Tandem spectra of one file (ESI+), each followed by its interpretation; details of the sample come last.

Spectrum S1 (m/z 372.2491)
59.0498/0.103 C3H7O+
74.0971/0.348 C4H12N+
100.1124/0.231 C6H14N+
111.0444/0.110 C6H7O2+
117.0549/0.259 C5H9O3+
128.0708/0.182 C6H10NO2+
182.1541/0.382 C11H20NO+
210.1488/1.000 C12H20NO2+
228.1597/0.201 C12H22NO3+
337.2118/0.156
Likely formula C18H33N3O5 ([M+H]+, ion C18H34N3O5+). Likely class: Fatty Acyls. Confidence 0.75. Retention 3.3 min.

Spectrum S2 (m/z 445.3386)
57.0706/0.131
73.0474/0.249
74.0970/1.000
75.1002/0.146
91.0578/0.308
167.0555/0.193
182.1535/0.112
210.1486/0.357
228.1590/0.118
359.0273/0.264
Fragments with one fitting formula: 74.0970 C4H12N+. No formula scored well. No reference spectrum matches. Retention 3.3 min.

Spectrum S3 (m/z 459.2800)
57.0706/0.050 C4H9+
74.0971/0.599
75.1003/0.084
87.0445/0.099 C4H7O2+
89.0602/1.000 C4H9O2+ from *CCOCCO
99.0445/0.041 C5H7O2+
133.0862/0.339 C6H13O3+ from *CCOCCOCCO
177.1119/0.061 C8H17O4+ from *CCOCCOCCOCCO
319.0042/0.045
347.1124/0.044
Likely decaethylene glycol, OCCOCCOCCOCCOCCOCCOCCOCCOCCOCCO (C20H42O11, [M+H]+). Likely class: Organooxygen compounds. Confidence 0.86. Retention 3.3 min.
Possible structures for C20H42O11 [M+H]+ (probability): decaethylene glycol, OCCOCCOCCOCCOCCOCCOCCOCCOCCOCCO 0.86 | other 0.14

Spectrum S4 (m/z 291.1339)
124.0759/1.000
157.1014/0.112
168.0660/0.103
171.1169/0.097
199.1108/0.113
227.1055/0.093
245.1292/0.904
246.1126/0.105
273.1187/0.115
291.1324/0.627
Neutral losses: CH3NO to 246.1126, CH2O2 to 245.1292. Candidate ion formulas, none certain: C15H19N2O4+ 0.98. If right, neutral C15H18N2O4, [M+H]+. Assuming C15H19N2O4+: fragments: 246.1126 C14H16NO3+, 245.1292 C14H17N2O2+, 171.1169 C13H15+, 168.0660 C8H10NO3+, 157.1014 C12H13+, 124.0759 C7H10NO+. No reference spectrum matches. Retention 3.4 min.

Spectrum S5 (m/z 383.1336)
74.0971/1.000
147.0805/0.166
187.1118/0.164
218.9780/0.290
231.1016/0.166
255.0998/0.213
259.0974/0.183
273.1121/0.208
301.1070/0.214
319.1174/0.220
Likely formula C18H22O9 ([M+H]+, ion C18H23O9+). Retention 3.4 min.

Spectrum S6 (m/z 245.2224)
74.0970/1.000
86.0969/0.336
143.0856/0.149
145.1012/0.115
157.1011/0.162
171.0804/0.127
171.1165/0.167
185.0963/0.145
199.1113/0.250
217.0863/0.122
Best ion formula, uncertain: C13H29N2O2+. This scan alone may not settle the call. Retention 3.4 min.

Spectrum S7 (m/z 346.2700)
74.0970/1.000 C4H12N+
96.0811/0.093 C6H10N+
114.0920/0.157 C6H12NO+
206.1176/0.070
224.1279/0.155
228.1599/0.074 C12H22NO3+
256.1557/0.173
273.1807/0.110
282.0528/0.066
300.1282/0.061
Best ion formula, uncertain: C17H36N3O4+. This scan alone may not settle the call. Confidence 0.82. Retention 3.5 min.

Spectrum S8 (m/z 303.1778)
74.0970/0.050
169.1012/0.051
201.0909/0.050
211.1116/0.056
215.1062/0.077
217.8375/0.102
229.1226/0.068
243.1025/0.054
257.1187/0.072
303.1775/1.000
Composition C13H28NaO6+; not identified further. This ion alone may not settle the call. Retention 3.5 min.

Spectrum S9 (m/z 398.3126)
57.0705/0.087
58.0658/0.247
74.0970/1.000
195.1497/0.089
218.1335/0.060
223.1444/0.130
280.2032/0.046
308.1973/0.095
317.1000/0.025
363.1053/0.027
Fragments with one fitting formula: 74.0970 C4H12N+, 58.0658 C3H8N+, 57.0705 C4H9+. No formula scored well. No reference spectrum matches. Retention 3.5 min.

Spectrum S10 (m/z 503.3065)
57.0705/0.032
74.0970/0.258
87.0444/0.091 C4H7O2+
89.0602/1.000 C4H9O2+ from *CCOCCO
109.0645/0.030
133.0861/0.309 C6H13O3+ from *CCOCCOCCO
177.1119/0.057 C8H17O4+ from *CCOCCOCCOCCO
218.7604/0.071
218.7858/0.054
303.3232/0.034
Likely undecaethylene glycol, OCCOCCOCCOCCOCCOCCOCCOCCOCCOCCOCCO (C22H46O12, [M+H]+). Likely class: Organooxygen compounds. Confidence 0.83. Retention 3.5 min.
Possible structures for C22H46O12 [M+H]+ (probability): undecaethylene glycol, OCCOCCOCCOCCOCCOCCOCCOCCOCCOCCOCCO 0.83 | other 0.17

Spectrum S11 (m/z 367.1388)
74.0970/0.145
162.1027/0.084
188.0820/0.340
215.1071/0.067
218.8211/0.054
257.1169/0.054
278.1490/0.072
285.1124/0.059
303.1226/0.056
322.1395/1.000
Composition C18H23O8+; not identified further. This scan alone may not settle the call. Retention 3.6 min.

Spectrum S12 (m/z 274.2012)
50.9160/0.016
57.0706/0.096 C4H9+
74.0970/1.000 C4H12N+
125.0593/0.017
142.0861/0.023
184.1120/0.022
188.0710/0.015
214.1598/0.016
228.1043/0.034
256.0988/0.041
Composition C14H28NO4+; not identified further. This scan alone may not settle the call. Confidence 0.98. Retention 3.6 min.

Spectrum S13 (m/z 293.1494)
145.1009/0.149 C11H13+
159.0810/0.148 C11H11O+
173.0961/0.183 C12H13O+
201.0912/0.172 C13H13O2+ (loss of C2H8N2O2)
206.1180/0.152 C12H16NO2+ (loss of C3H5NO2)
217.8637/0.223
248.1277/0.250
275.1374/0.156
276.1232/0.391 C15H18NO4+ (loss of NH3)
293.1502/1.000 C15H21N2O4+ precursor
Best ion formula, uncertain: C15H21N2O4+. This scan alone may not settle the call. Confidence 0.77. Retention 3.6 min.

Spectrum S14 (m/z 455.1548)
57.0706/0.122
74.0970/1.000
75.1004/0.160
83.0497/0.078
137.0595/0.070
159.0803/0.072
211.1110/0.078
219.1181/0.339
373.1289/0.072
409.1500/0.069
Fragments with one fitting formula: 83.0497 C5H7O+, 74.0970 C4H12N+. No formula scored well. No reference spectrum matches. Retention 3.6 min.

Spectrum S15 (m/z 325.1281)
59.0499/0.343 C3H7O+
74.0971/1.000
173.0961/0.378 C12H13O+
201.0910/0.289 C13H13O2+
215.1067/0.341 C14H15O2+
219.8944/0.277
233.1165/0.275
261.1131/0.424 C15H17O4+ (loss of CH2O2 + H2O)
307.1174/0.311
325.1312/0.348 C16H21O7+ precursor
Likely formula C16H20O7 ([M+H]+, ion C16H21O7+). Confidence 0.97. Retention 3.6 min.

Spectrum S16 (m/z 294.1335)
74.0969/0.152 C4H12N+
138.0916/0.243 C8H12NO+
139.0391/0.153 C7H7O3+
150.0912/0.948 C9H12NO+
202.1219/0.171
230.1181/0.216 C14H16NO2+ (loss of CH2O2 + H2O)
248.1280/0.200 C14H18NO3+ (loss of CH2O2)
258.1125/0.669 C15H16NO3+ (loss of 2 H2O)
276.1228/1.000
294.1340/0.340 C15H20NO5+ precursor
Likely formula C15H19NO5 ([M+H]+, ion C15H20NO5+). Confidence 0.81. Retention 3.6 min.

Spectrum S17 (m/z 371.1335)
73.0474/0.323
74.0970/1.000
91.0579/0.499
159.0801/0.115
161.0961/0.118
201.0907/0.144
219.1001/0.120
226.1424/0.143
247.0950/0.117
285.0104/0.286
Best ion formula, uncertain: C17H23O9+. This scan alone may not settle the call. Much of the strong signal is not assigned to this ion. Retention 3.6 min.

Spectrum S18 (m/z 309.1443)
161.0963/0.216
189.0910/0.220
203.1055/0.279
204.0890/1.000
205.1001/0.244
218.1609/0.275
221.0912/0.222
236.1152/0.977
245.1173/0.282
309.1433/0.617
Fragments with one fitting formula: 161.0963 C11H13O+. No formula scored well. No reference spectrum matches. Retention 3.6 min.

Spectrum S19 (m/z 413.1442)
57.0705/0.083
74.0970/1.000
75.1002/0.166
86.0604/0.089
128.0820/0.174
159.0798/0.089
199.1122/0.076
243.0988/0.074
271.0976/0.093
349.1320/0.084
Composition C19H25O10+; not identified further. This scan alone may not settle the call. Much of the strong signal is not assigned to this ion. Retention 3.7 min.

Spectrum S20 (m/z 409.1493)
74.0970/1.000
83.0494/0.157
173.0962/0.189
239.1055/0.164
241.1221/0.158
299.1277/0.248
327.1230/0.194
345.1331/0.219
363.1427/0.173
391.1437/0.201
Best ion formula, uncertain: C20H25O9+. This ion alone may not settle the call. Retention 3.7 min.

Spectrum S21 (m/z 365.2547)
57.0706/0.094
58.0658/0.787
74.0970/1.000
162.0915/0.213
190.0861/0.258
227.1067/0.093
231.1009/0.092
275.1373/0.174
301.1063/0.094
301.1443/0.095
Fragments with one fitting formula: 162.0915 C10H12NO+, 74.0970 C4H12N+. No formula scored well. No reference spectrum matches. Retention 3.7 min.

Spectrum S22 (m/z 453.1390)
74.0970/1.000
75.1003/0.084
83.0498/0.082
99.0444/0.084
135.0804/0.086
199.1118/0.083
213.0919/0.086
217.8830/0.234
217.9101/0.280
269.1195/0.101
Fragments with one fitting formula: 99.0444 C5H7O2+, 83.0498 C5H7O+, 74.0970 C4H12N+. No formula scored well. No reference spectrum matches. Retention 3.7 min.

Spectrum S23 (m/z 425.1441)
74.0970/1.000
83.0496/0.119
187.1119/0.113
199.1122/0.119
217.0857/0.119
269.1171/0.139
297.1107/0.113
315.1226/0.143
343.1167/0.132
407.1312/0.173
Best ion formula, uncertain: C20H25O10+. This scan alone may not settle the call. Retention 3.7 min.

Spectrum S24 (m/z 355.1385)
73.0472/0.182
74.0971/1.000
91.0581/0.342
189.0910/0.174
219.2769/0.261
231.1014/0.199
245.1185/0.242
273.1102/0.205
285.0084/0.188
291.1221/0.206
Composition C17H23O8+; not identified further. This ion alone may not settle the call. Retention 3.7 min.

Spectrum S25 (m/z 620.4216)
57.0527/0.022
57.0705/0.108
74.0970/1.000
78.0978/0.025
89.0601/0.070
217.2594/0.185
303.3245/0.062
Fragments with one fitting formula: 89.0601 C4H9O2+, 74.0970 C4H12N+, 57.0705 C4H9+. No formula scored well. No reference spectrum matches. Retention 3.7 min.

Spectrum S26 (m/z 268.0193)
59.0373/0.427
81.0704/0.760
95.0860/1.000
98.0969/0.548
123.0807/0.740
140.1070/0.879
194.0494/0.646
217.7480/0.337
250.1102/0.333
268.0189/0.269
No formula scored well. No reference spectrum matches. Retention 3.8 min.

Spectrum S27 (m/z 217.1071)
55.0549/0.148 C4H7+
83.0497/0.263 C5H7O+
89.0602/0.153 C4H9O2+
101.0601/0.202 C5H9O2+
111.0444/0.739 C6H7O2+
127.0755/0.072 C7H11O2+ (loss of C3H6O3)
129.0548/0.147 C6H9O3+ (loss of C4H8O2)
155.0703/1.000 C8H11O3+ (loss of C2H6O2)
173.0809/0.691 C8H13O4+ (loss of C2H4O)
217.1069/0.411 C10H17O5+ precursor
Likely formula C10H16O5 ([M+H]+, ion C10H17O5+). Confidence 0.87. Retention 3.8 min.
Possible structures (probability): Lactone G (AA-DEG), O=C1CCCCC(=O)OCCOCCO1 as [M+H]+ 0.30 | bis(2-hydroxyethyl) hexanedioate, O=C(CCCCC(=O)OCCO)OCCO as [M+H-H2O]+ 0.14 | other 0.56

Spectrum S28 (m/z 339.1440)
74.0970/1.000
101.0599/0.332 C5H9O2+
147.0801/0.334 C10H11O+
159.0802/0.296 C11H11O+
173.0964/0.316 C12H13O+
187.1114/0.324
189.0907/0.298
215.1070/0.301 C14H15O2+
257.1188/0.295 C16H17O3+ (loss of CH6O4)
275.1270/0.330
Likely formula C17H22O7 ([M+H]+, ion C17H23O7+). Confidence 0.93. Retention 3.8 min.

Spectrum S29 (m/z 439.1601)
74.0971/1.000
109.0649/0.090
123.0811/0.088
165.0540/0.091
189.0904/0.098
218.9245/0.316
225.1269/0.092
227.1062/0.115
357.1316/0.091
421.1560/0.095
Best ion formula, uncertain: C21H27O10+. This scan alone may not settle the call. Much of the strong signal is not assigned to this ion. Retention 3.8 min.

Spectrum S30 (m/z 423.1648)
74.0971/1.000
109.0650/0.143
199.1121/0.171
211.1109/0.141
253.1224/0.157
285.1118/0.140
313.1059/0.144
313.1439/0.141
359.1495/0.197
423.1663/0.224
Best ion formula, uncertain: C21H27O9+. This scan alone may not settle the call. Retention 3.9 min.

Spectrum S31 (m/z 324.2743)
57.0706/0.097 C4H9+
59.0498/0.155 C3H7O+
74.0971/1.000
234.1142/0.080
246.1125/0.089
260.1295/0.120
278.1387/0.117
288.1250/0.089
306.0980/0.124
306.1351/0.213
Best ion formula, uncertain: C16H38NO5+. Confidence 0.57. Retention 3.9 min.

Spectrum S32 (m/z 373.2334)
74.0971/0.108 C4H12N+
100.1126/0.267 C6H14N+
111.0444/0.114 C6H7O2+
114.0917/0.761 C6H12NO+
128.0707/0.139 C6H10NO2+
140.0708/0.083 C7H10NO2+
182.1541/0.418 C11H20NO+
210.1490/1.000 C12H20NO2+
228.1596/0.219 C12H22NO3+
337.2120/0.154
[M+H]+ of C18H32N2O6; a weak lead is O=C(O)CCCCC(=O)NCCCCCCNC(=O)CCCCC(=O)O or something close to it. Likely class: Carboxylic acids and derivatives. Confidence 0.51. Retention 3.9 min.
Possible structures for C18H32N2O6 [M+H]+ (probability): O=C(O)CCCCC(=O)NCCCCCCNC(=O)CCCCC(=O)O 0.25 | other 0.75

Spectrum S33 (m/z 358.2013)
57.0705/0.046 C4H9+
74.0970/0.437 C4H12N+
148.1121/1.000 C10H14N+
257.1161/0.033
277.1061/0.028
295.1176/0.022
305.1000/0.023
323.1118/0.028
341.1217/0.023
358.2005/0.592 C21H28NO4+ precursor
Best ion formula, uncertain: C21H28NO4+. Confidence 0.87. Retention 3.9 min.

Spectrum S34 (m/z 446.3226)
57.0706/0.084 C4H9+
74.0971/1.000 C4H12N+
114.0917/0.383 C6H12NO+
210.1494/0.262 C12H20NO2+
217.9841/0.068
218.0115/0.067
228.1591/0.087
337.2119/0.110
355.2237/0.109
373.2324/0.102
[M+NH4]+ of C22H40N2O6; a weak lead is O=C(O)CCCCCC(=O)NCCCCCCCCNC(=O)CCCCCC(=O)O or something close to it. Likely class: Fatty Acyls. Confidence 0.51. Retention 3.9 min.

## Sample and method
Source given for the study: environmental samples
Instrument: Q Exactive
Sample: material: seawater dissolved organic matter (PPL extract); setting: CTD cast seawater; method: LC-MS/MS positive mode, Q Exactive
Study: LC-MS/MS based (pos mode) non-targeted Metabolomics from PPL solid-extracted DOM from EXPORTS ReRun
